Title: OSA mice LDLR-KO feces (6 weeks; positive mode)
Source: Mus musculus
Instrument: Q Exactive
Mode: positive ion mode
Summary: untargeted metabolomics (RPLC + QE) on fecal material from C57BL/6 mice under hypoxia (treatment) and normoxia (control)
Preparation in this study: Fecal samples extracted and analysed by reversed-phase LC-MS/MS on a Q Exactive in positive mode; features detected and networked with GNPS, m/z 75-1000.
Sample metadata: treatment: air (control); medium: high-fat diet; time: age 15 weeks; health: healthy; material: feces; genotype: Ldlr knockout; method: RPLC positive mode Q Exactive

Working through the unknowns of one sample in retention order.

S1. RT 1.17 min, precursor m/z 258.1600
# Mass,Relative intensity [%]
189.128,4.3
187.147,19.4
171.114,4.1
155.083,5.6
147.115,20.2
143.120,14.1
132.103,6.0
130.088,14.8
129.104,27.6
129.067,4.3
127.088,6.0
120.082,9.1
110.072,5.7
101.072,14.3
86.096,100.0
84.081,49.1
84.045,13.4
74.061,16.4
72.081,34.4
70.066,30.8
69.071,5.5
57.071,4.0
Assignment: Ranked ion formulas (unconfirmed): C15H20N3O+ (70% of fragment height). Top candidate: [M+H]+ of C15H19N3O. Assuming C15H20N3O+: assigned ions: 189.128 C13H17O+, 187.147 C14H19+, 127.088 C6H11N2O+, 120.082 C8H10N+, 110.072 C5H8N3+, 101.072 C4H9N2O+, 86.096 C5H12N+, 84.081 C5H10N+, 84.045 C4H6NO+, 74.061 C3H8NO+, 72.081 C4H10N+, 70.066 C4H8N+, 69.071 C5H9+.

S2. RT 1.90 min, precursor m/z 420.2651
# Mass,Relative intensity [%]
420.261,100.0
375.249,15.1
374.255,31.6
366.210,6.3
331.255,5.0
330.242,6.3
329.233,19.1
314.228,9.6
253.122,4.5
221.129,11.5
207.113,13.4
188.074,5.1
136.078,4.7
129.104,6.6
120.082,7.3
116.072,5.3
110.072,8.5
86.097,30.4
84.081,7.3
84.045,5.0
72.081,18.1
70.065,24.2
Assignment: Low-mass fragments fit 86.097 C5H12N+, 84.081 C5H10N+, 84.045 C4H6NO+, 72.081 C4H10N+, 70.065 C4H8N+.

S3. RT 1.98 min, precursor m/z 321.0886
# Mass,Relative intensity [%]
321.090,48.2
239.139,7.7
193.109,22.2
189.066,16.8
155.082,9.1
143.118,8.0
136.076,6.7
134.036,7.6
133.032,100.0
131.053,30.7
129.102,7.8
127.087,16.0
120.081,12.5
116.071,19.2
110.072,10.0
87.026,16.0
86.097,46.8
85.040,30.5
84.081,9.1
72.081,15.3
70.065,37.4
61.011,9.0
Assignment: Low-mass fragments fit 120.081 C8H10N+, 116.071 C5H10NO2+, 86.097 C5H12N+, 85.040 C3H5N2O+, 84.081 C5H10N+, 72.081 C4H10N+, 70.065 C4H8N+. Ranked ion formulas (unconfirmed): C15H17N2O4S+ (97% of fragment height).

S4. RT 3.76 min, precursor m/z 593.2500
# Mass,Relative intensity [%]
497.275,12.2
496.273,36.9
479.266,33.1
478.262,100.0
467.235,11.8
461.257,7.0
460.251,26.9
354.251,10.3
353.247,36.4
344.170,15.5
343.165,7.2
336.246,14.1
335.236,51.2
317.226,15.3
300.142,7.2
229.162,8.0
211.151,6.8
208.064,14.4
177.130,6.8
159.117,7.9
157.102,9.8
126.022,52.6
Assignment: Low-mass fragments fit 159.117 C12H15+, 157.102 C12H13+.

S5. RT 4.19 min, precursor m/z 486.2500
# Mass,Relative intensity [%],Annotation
372.262,29.8,
371.258,100.0,
354.252,12.9,
353.248,37.3,
335.236,19.7,
235.172,10.7,C12H27O2S+
173.133,12.4,C13H17+
161.132,12.8,C12H17+
159.119,14.2,C9H19S+
147.117,10.6,C11H15+
145.101,10.3,C11H13+
135.117,10.3,C10H15+
133.103,12.3,
121.101,14.1,C9H13+
119.086,11.0,C9H11+
111.080,18.9,C7H11O+
109.101,13.2,C8H13+
109.065,9.6,C7H9O+
107.085,12.9,C8H11+
97.065,36.7,C6H9O+
95.086,16.1,C7H11+
81.070,11.6,C6H9+
Assignment: Likely formula C24H36O7S ([M+NH4]+, ion C24H40NO7S+). Likely class: Steroids and steroid derivatives.
Possible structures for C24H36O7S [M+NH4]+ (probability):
CC(CCC(=O)O)C1CCC2C3C(OS(=O)(=O)O)CC4=CC(=O)CCC4(C)C3CCC12C (in silico) (12%)
none of these (88%)

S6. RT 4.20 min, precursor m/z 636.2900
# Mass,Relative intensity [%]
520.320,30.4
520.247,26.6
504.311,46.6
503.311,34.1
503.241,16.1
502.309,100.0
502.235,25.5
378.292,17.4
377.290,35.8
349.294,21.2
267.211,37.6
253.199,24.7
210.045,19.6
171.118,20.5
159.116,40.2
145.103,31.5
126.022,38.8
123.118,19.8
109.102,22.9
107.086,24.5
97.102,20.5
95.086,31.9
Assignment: Low-mass fragments fit 159.116 C12H15+, 109.102 C8H13+, 107.086 C8H11+, 97.102 C7H13+, 95.086 C7H11+.

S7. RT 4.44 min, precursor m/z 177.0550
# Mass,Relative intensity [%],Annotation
150.027,11.5,
149.023,100.0,C8H5O3+ loss of C2H4
146.961,2.1,
121.029,3.2,
119.049,36.7,C8H7O+ loss of C2H2O2
91.054,7.0,C7H7+ loss of C3H2O3
88.022,6.7,
58.066,13.9,
Assignment: [M+H-H2O]+ of C10H10O4, probably Monoethyl phthalate, CCOC(=O)c1ccccc1C(=O)O.
Possible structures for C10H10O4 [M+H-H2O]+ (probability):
Monoethyl phthalate, CCOC(=O)c1ccccc1C(=O)O (74%)
none of these (26%)

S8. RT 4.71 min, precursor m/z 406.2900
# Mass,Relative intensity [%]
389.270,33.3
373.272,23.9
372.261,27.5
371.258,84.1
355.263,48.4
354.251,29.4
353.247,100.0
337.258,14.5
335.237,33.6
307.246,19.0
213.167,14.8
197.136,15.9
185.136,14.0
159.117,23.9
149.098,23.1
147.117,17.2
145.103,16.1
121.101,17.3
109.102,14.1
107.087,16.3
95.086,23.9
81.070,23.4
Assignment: Low-mass fragments fit 159.117 C12H15+, 147.117 C11H15+, 121.101 C9H13+, 109.102 C8H13+, 107.087 C8H11+, 95.086 C7H11+, 81.070 C6H9+.

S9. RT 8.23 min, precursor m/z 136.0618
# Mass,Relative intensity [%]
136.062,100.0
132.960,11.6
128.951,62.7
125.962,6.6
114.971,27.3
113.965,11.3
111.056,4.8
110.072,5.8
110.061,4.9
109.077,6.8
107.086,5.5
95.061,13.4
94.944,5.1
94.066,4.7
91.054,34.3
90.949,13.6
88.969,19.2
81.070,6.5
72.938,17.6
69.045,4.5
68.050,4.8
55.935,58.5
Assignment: Low-mass fragments fit 94.066 C6H8N+, 91.054 C7H7+, 69.045 C3H5N2+, 68.050 C4H6N+.
